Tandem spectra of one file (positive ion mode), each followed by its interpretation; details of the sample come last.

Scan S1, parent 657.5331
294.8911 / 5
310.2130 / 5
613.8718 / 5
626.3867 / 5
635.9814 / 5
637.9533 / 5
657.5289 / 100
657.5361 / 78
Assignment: Reads as inorganic or metal-containing ion. Estimated probability 0.65. Eluted at 4.3 min.

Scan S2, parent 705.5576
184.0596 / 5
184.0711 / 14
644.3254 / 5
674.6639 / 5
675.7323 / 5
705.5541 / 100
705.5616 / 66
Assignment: Ion formula probably C38H78N2O7P+. Eluted at 7.6 min.

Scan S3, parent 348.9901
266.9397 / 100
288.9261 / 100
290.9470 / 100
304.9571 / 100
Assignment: Reads as inorganic or metal-containing ion. Estimated probability 0.65. Eluted at 16.8 min.

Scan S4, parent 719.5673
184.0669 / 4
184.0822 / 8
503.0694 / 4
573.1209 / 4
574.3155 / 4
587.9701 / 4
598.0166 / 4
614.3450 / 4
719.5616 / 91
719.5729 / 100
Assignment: Ion formula probably C39H80N2O7P+. A better scan would help confirm this. Eluted at 6.9 min.

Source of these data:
Sample origin: Homo sapiens
Study design: Plasma lipidomics of women with cervical intraepithelial neoplasia grades 1 and 2/3, cervical cancer, and healthy controls. The study asks how plasma lipids change along progression from normal to precancer to cancer.
Preparation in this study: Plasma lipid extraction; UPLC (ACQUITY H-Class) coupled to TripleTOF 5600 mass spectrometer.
Material: plasma
Clinical group: healthy control
Study: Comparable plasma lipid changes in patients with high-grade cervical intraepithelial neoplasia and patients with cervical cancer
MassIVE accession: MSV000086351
